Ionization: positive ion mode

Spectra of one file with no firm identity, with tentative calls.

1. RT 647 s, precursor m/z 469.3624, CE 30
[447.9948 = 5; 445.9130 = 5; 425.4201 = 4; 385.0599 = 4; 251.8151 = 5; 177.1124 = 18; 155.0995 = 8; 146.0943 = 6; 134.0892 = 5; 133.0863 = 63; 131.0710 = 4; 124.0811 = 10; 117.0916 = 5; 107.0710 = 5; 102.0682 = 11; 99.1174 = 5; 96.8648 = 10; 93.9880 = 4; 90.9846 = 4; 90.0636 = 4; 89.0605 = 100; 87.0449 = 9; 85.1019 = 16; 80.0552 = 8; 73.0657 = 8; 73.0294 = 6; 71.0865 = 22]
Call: By mass alone: 133.0863 C6H13O3+, 89.0605 C4H9O2+, 87.0449 C4H7O2+, 85.1019 C6H13+, 73.0657 C4H9O+, 73.0294 C3H5O2+, 71.0865 C5H11+. Possible markers: 133.0863 (polyethylene glycol unit), 89.0605 (polyethylene glycol unit). Formula: undetermined. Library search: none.

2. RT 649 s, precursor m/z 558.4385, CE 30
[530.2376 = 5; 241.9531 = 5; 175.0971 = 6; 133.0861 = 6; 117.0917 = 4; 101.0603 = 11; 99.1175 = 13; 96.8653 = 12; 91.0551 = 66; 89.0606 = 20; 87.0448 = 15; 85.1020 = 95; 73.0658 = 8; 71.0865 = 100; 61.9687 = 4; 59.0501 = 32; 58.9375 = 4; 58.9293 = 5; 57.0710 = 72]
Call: By mass alone: 101.0603 C5H9O2+, 99.1175 C7H15+, 91.0551 C7H7+, 89.0606 C4H9O2+, 87.0448 C4H7O2+, 85.1020 C6H13+, 73.0658 C4H9O+, 71.0865 C5H11+. Possible markers: 91.0551 (benzyl or tropylium), 89.0606 (polyethylene glycol unit). Formula: undetermined. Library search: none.

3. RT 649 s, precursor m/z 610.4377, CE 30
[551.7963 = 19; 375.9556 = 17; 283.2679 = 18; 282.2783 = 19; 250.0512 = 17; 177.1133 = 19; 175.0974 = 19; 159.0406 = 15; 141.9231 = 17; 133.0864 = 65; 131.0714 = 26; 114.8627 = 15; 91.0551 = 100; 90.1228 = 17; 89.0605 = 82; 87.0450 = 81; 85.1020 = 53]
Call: By mass alone: 133.0864 C6H13O3+, 131.0714 C6H11O3+, 91.0551 C7H7+, 89.0605 C4H9O2+, 87.0450 C4H7O2+, 85.1020 C6H13+. Possible markers: 133.0864 (polyethylene glycol unit), 91.0551 (benzyl or tropylium), 89.0605 (polyethylene glycol unit). Formula: undetermined. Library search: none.

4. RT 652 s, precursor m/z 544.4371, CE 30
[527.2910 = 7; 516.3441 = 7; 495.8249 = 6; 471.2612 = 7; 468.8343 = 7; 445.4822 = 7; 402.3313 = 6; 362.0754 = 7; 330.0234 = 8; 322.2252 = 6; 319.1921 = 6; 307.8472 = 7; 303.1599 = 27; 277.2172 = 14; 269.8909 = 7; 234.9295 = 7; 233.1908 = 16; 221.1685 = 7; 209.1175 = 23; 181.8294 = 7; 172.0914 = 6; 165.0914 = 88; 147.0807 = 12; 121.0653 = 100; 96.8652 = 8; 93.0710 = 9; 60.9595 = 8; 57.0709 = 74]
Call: Best ion formula, uncertain: C34H58NO4+.
Annotated peaks: 57.0709 C4H9+; 93.0710 C7H9+; 121.0653 C8H9O+; 147.0807 C10H11O+; 165.0914 C10H13O2+; 209.1175 C12H17O3+; 233.1908 C16H25O+; 277.2172 C18H29O2+; 303.1599 C18H23O4+; 319.1921 C19H27O4+

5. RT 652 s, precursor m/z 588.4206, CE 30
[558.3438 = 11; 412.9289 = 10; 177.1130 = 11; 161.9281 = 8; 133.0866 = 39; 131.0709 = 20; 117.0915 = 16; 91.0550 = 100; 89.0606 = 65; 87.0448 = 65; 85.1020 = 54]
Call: By mass alone: 133.0866 C6H13O3+, 131.0709 C6H11O3+, 117.0915 C6H13O2+, 91.0550 C7H7+, 89.0606 C4H9O2+, 87.0448 C4H7O2+, 85.1020 C6H13+. Possible markers: 133.0866 (polyethylene glycol unit), 91.0550 (benzyl or tropylium), 89.0606 (polyethylene glycol unit). Formula: undetermined. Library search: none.

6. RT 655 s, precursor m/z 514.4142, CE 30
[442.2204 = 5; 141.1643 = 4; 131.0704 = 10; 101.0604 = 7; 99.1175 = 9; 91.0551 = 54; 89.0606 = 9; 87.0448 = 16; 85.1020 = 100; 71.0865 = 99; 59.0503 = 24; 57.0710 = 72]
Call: By mass alone: 101.0604 C5H9O2+, 99.1175 C7H15+, 91.0551 C7H7+, 89.0606 C4H9O2+, 87.0448 C4H7O2+, 85.1020 C6H13+, 71.0865 C5H11+. Possible markers: 91.0551 (benzyl or tropylium). Formula: undetermined. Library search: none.

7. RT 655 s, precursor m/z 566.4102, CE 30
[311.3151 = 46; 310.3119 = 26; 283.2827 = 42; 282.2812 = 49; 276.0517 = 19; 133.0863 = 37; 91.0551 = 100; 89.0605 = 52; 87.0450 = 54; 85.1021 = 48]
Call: By mass alone: 133.0863 C6H13O3+, 91.0551 C7H7+, 89.0605 C4H9O2+, 87.0450 C4H7O2+, 85.1021 C6H13+. Possible markers: 133.0863 (polyethylene glycol unit), 91.0551 (benzyl or tropylium), 89.0605 (polyethylene glycol unit). Formula: undetermined. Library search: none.

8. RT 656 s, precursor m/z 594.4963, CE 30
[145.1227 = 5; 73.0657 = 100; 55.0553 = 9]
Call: Best ion formula, uncertain: C32H68NO8+.
Annotated peaks: 55.0553 C4H7+; 73.0657 C4H9O+; 145.1227 C8H17O2+

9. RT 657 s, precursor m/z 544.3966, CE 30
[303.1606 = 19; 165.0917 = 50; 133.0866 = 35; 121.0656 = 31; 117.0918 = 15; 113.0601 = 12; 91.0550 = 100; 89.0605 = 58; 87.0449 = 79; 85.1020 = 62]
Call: By mass alone: 133.0866 C6H13O3+, 121.0656 C8H9O+, 117.0918 C6H13O2+, 113.0601 C6H9O2+, 91.0550 C7H7+, 89.0605 C4H9O2+, 87.0449 C4H7O2+, 85.1020 C6H13+. Possible markers: 133.0866 (polyethylene glycol unit), 91.0550 (benzyl or tropylium), 89.0605 (polyethylene glycol unit). Formula: undetermined. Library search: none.

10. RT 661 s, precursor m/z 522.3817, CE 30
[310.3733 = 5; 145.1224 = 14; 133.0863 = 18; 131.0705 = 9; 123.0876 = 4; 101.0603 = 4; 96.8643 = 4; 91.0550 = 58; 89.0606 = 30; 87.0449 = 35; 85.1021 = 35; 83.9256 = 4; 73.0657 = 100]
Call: By mass alone: 133.0863 C6H13O3+, 91.0550 C7H7+, 89.0606 C4H9O2+, 87.0449 C4H7O2+, 85.1021 C6H13+, 73.0657 C4H9O+. Possible markers: 133.0863 (polyethylene glycol unit), 91.0550 (benzyl or tropylium), 89.0606 (polyethylene glycol unit). Ranked ion formulas (unconfirmed): C30H52NO6+ 0.41. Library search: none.

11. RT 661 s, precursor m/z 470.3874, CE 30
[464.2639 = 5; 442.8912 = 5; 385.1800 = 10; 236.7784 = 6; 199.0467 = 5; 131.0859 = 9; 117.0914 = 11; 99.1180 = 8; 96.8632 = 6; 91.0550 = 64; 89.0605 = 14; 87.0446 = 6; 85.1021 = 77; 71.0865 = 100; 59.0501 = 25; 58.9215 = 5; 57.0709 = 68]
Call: By mass alone: 131.0859 C10H11+, 117.0914 C6H13O2+, 91.0550 C7H7+, 89.0605 C4H9O2+, 87.0446 C4H7O2+, 85.1021 C6H13+, 71.0865 C5H11+. Possible markers: 91.0550 (benzyl or tropylium). Formula: undetermined. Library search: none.

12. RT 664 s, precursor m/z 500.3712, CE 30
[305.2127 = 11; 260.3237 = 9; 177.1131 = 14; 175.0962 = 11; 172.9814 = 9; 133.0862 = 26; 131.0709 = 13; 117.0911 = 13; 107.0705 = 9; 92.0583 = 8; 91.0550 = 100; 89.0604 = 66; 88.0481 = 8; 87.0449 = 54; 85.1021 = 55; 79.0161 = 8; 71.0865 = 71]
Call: Ranked ion formulas (unconfirmed): C26H50N3O6+ 0.54. The first would be C26H49N3O6 as [M+H]+. Under C26H50N3O6+: fragment formulas: 131.0709 C6H11O3+, 117.0911 C6H13O2+, 107.0705 C4H11O3+, 91.0550 C7H7+, 87.0449 C4H7O2+, 85.1021 C6H13+, 71.0865 C5H11+. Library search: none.

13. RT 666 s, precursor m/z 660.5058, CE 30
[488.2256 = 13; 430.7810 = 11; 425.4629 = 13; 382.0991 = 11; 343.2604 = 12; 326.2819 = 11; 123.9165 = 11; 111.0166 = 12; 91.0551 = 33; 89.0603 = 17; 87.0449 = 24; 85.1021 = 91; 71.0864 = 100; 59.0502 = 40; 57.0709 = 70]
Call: By mass alone: 91.0551 C7H7+, 89.0603 C4H9O2+, 87.0449 C4H7O2+, 85.1021 C6H13+, 71.0864 C5H11+. Possible markers: 91.0551 (benzyl or tropylium), 89.0603 (polyethylene glycol unit). Formula: undetermined. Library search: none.

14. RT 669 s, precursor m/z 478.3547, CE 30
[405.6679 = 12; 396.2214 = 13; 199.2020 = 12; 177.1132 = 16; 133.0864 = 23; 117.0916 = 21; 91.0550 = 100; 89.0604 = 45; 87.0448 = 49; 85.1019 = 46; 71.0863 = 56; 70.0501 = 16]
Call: By mass alone: 133.0864 C6H13O3+, 117.0916 C6H13O2+, 91.0550 C7H7+, 89.0604 C4H9O2+, 87.0448 C4H7O2+, 85.1019 C6H13+, 71.0863 C5H11+. Possible markers: 133.0864 (polyethylene glycol unit), 91.0550 (benzyl or tropylium), 89.0604 (polyethylene glycol unit). Formula: undetermined. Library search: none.

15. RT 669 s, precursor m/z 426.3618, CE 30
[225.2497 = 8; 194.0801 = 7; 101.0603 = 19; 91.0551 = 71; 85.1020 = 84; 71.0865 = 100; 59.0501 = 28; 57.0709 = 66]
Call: By mass alone: 101.0603 C5H9O2+, 91.0551 C7H7+, 85.1020 C6H13+, 71.0865 C5H11+. Possible markers: 91.0551 (benzyl or tropylium). Formula: undetermined. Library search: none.

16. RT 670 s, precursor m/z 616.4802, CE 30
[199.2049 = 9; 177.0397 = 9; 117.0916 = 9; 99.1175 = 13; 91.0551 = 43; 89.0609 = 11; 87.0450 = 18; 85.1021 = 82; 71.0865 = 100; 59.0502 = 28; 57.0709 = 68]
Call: Best ion formula, uncertain: C34H66NO8+.
Annotated peaks: 57.0709 C4H9+; 59.0502 C3H7O+; 71.0865 C5H11+; 85.1021 C6H13+; 87.0450 C4H7O2+; 91.0551 C7H7+; 99.1175 C7H15+; 117.0916 C6H13O2+; 177.0397 C6H9O6+
Chance of each structure for C34H62O8 [M+NH4]+: 2-[1,4-dioxo-1,4-di(tridecoxy)butan-2-yl]butanedioic acid, CCCCCCCCCCCCCOC(=O)CC(C(=O)OCCCCCCCCCCCCC)C(CC(=O)O)C(=O)O 0.12; something else 0.88

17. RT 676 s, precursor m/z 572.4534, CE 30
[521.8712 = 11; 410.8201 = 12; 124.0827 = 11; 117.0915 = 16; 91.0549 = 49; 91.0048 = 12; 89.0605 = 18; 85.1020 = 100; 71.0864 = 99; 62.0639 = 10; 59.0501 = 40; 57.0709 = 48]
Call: Ranked ion formulas (unconfirmed): C32H62NO7+ 0.53. Under C32H62NO7+: peaks explained: 117.0915 C6H13O2+, 91.0549 C7H7+, 85.1020 C6H13+, 71.0864 C5H11+, 59.0501 C3H7O+, 57.0709 C4H9+. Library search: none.

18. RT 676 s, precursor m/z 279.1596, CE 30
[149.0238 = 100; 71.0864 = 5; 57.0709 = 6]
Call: Tentatively MEHP, CCCCC(CC)COC(=O)c1ccccc1C(=O)O (C16H22O4, [M+H]+).
Annotated peaks: 57.0709 C4H9+; 71.0864 C5H11+; 149.0238 C8H5O3+ loss of C8H18O
Chance of each structure for C16H22O4 [M+H]+: MEHP, CCCCC(CC)COC(=O)c1ccccc1C(=O)O 0.66; Octyl hydrogen phthalate, CCCCCCCCOC(=O)c1ccccc1C(=O)O 0.04; something else 0.30

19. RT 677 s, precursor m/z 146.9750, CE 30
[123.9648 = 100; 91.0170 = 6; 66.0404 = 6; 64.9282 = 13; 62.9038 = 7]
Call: Reads as inorganic or metal-containing ion.
